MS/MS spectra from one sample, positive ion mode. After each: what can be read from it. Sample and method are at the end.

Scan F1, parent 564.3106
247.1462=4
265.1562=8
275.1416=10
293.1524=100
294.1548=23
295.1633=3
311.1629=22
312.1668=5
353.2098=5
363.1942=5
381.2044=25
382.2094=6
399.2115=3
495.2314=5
Tentative formulas, best first: C30H47NO7P+ (score 0.16, explains 100%). Retention time: 179 s.

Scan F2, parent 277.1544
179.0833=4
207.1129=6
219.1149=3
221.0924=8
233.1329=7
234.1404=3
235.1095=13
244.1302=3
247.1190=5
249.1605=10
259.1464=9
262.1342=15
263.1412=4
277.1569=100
Neutral losses: CO to 249.1605, C4H8 to 221.0924. Tentative formulas, best first: C13H26O4P+ (score 0.11, explains 67%). Retention time: 147 s.

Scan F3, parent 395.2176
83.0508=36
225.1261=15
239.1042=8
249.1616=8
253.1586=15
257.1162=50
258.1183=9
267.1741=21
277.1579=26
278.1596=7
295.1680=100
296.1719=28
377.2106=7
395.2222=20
By mass alone: 83.0508 C5H7O+. Retention time: 178 s.

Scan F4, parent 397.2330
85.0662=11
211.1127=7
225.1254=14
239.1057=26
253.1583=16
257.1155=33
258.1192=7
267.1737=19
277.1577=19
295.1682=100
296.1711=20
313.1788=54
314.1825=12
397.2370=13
By mass alone: 85.0662 C5H9O+. Retention time: 188 s.

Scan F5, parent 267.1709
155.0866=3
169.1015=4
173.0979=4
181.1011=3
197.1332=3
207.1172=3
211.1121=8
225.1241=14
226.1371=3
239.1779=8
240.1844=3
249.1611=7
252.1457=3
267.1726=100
Best ion formula, uncertain: C19H23O+. Possibly formed in the source. Confidence 0.80. Retention time: 148 s.
Peak formulas, by exact mass: 155.0866: C12H11+ (C7H12O lost); 169.1015: C13H13+ (C6H10O lost); 181.1011: C14H13+ (C5H10O lost); 197.1332: C15H17+ (C4H6O lost); 207.1172: C16H15+ (C3H8O lost); 211.1121: C15H15O+ (C4H8 lost); 239.1779: C18H23+ (CO lost); 249.1611: C19H21+ (H2O lost); 267.1726: C19H23O+ precursor

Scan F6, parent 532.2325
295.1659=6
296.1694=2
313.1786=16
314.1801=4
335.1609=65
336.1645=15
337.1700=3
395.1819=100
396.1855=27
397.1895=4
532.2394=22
Tentative formulas, best first: C24H39NO10P+ (score 0.16, explains 100%). Retention time: 163 s.

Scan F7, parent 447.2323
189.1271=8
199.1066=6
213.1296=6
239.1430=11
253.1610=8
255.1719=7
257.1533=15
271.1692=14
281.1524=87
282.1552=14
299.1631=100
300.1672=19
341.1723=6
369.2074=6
Tentative formulas, best first: C20H35N2O9+ (score 0.10, explains 96%); C24H35N2O4S+ (score 0.10, explains 100%). Retention time: 169 s.

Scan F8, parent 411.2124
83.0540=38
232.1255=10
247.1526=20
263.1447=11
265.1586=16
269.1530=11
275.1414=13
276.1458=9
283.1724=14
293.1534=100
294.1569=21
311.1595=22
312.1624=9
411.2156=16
Ion formula C25H31O5+; adduct and structure open. A better scan would help confirm this. Confidence 0.93. Retention time: 160 s.
Peak formulas, by exact mass: 247.1526: C12H23O5+ (C13H8 lost); 263.1447: C19H19O+ (C6H12O4 lost); 265.1586: C19H21O+ (C6H10O4 lost); 269.1530: C18H21O2+ (C7H10O3 lost); 275.1414: C20H19O+ (C5H12O4 lost); 293.1534: C20H21O2+ (C5H10O3 lost); 411.2156: C25H31O5+ precursor

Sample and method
Source given for the study: eudicotyledons
MS platform: Maxis II q-TOF
Preparation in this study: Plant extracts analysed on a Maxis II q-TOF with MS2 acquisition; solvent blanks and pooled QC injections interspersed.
Project: Various plant parts
